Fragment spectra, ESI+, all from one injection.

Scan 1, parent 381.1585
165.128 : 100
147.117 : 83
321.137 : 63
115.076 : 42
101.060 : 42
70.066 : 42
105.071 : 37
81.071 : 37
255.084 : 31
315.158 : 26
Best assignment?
By mass alone: 147.117 C11H15+, 115.076 C6H11O2+, 105.071 C8H9+, 101.060 C5H9O2+, 81.071 C6H9+. No formula scored well. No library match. Elutes at 4.5 min.

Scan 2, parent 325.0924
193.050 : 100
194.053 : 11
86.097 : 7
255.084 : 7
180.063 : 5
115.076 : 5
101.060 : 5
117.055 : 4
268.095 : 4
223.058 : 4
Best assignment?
Losses from the precursor: C5H8O4 to 193.050. By mass alone: 86.097 C5H12N+. No formula scored well. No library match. Elutes at 4.6 min.

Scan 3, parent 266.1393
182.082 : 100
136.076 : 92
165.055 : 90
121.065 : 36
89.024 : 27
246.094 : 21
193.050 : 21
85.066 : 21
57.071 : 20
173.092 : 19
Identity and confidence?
Ion formula probably C14H20NO4+. Class: Carboxylic acids and derivatives. (p = 0.87). Elutes at 4.6 min.
Peak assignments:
m/z 193.050 C10H9O4+
m/z 182.082 C9H12NO3+
m/z 165.055 C9H9O3+
m/z 136.076 C8H10NO+
m/z 121.065 C8H9O+
m/z 89.024 C3H5O3+
m/z 85.066 C5H9O+
m/z 57.071 C4H9+

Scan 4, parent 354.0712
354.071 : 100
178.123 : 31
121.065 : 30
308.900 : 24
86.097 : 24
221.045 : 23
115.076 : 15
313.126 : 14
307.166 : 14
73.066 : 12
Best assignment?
By mass alone: 121.065 C8H9O+, 115.076 C6H11O2+, 86.097 C5H12N+, 73.066 C4H9O+. Often a marker: 86.097 (leucine or isoleucine immonium); isomers are possible. No formula scored well. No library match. Elutes at 4.6 min.

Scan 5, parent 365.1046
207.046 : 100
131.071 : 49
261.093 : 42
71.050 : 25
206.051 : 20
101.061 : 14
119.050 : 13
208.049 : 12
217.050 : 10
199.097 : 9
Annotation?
By mass alone: 131.071 C6H11O3+, 101.061 C5H9O2+. No formula scored well. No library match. Elutes at 4.7 min.

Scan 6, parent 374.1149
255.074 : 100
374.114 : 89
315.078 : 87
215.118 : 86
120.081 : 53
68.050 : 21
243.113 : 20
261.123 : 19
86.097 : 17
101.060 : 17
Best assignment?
By mass alone: 120.081 C8H10N+, 101.060 C5H9O2+, 86.097 C5H12N+. Often a marker: 120.081 (phenylalanine immonium), 86.097 (leucine or isoleucine immonium); isomers are possible. Ranked ion formulas (unconfirmed): C16H19F3N3O2S+ (80% of fragment height). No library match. Elutes at 4.7 min.

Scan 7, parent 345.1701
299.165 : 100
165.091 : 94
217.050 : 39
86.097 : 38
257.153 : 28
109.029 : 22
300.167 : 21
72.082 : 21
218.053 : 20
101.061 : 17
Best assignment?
Losses from the precursor: CH2O2 to 299.165. By mass alone: 109.029 C6H5O2+, 101.061 C5H9O2+, 86.097 C5H12N+. Often a marker: 86.097 (leucine or isoleucine immonium); isomers are possible. No formula scored well. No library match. Elutes at 4.8 min.

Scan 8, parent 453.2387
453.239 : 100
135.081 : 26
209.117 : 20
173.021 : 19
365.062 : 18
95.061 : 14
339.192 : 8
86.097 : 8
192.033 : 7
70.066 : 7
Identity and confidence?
By mass alone: 135.081 C9H11O+, 95.061 C5H7N2+, 86.097 C5H12N+. Often a marker: 86.097 (leucine or isoleucine immonium); isomers are possible. No formula scored well. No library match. Elutes at 4.8 min.

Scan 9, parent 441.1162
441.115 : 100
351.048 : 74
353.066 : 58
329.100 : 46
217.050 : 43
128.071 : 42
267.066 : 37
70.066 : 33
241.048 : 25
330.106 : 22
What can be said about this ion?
By mass alone: 128.071 C6H10NO2+. No formula scored well. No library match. Elutes at 4.8 min.

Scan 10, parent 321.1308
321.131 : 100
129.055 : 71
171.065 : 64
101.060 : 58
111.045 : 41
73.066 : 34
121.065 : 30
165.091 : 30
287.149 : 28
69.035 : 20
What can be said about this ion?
By mass alone: 129.055 C6H9O3+, 121.065 C8H9O+, 111.045 C6H7O2+, 101.060 C5H9O2+, 73.066 C4H9O+. No formula scored well. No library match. Elutes at 4.8 min.

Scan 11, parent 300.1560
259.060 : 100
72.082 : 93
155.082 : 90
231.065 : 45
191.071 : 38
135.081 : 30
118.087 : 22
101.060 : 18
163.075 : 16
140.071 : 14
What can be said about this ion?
Ion formula probably C13H22N3O5+. The call may need more than this one scan. (p = 0.60). Elutes at 4.9 min.
Peak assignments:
m/z 191.071 C11H11O3+
m/z 163.075 C10H11O2+
m/z 155.082 C7H11N2O2+
m/z 140.071 C7H10NO2+
m/z 135.081 C9H11O+
m/z 118.087 C5H12NO2+
m/z 101.060 C5H9O2+
m/z 72.082 C4H10N+

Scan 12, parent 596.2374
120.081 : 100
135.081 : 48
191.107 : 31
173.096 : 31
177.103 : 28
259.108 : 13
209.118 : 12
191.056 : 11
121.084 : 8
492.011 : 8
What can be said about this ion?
By mass alone: 135.081 C9H11O+, 120.081 C8H10N+. Often a marker: 120.081 (phenylalanine immonium); isomers are possible. No formula scored well. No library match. Elutes at 5.0 min.

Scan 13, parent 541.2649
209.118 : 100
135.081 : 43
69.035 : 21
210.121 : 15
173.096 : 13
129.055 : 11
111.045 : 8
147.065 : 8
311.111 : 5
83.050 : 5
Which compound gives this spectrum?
By mass alone: 135.081 C9H11O+, 129.055 C6H9O3+, 111.045 C6H7O2+. No formula scored well. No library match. Elutes at 5.0 min.

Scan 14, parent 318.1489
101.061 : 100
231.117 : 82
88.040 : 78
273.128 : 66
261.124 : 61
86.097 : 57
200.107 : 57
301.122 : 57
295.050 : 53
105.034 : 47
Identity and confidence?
Losses from the precursor: NH3 to 301.122, CH3NO to 273.128. Ranked ion formulas (unconfirmed): C21H20NO2+ (68% of fragment height); C13H24N3O4S+ (63% of fragment height). Top candidate: [M+H]+ of C21H19NO2. If C21H20NO2+: main product ions: 301.122 C21H17O2+, 273.128 C20H17O+, 231.117 C18H15+, 200.107 C13H14NO+, 105.034 C7H5O+, 101.061 C5H9O2+, 88.040 C3H6NO2+, 86.097 C5H12N+. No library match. Elutes at 5.1 min.

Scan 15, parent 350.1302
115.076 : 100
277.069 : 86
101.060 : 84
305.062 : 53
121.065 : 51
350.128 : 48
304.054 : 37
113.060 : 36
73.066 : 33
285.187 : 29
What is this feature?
By mass alone: 121.065 C8H9O+, 115.076 C6H11O2+, 113.060 C6H9O2+, 101.060 C5H9O2+. No formula scored well. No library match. Elutes at 5.1 min.

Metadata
Organism or sample type: Fusarium fujikuroi
Acquired on: Q Exactive
This injection: treatment: conditioned medium of R. solanacearum GMI1000 (ralsolamycin producer); material: culture extract; medium: low-nitrogen ICI medium (6 mM NH4NO3)
Study: Fusarium
MassIVE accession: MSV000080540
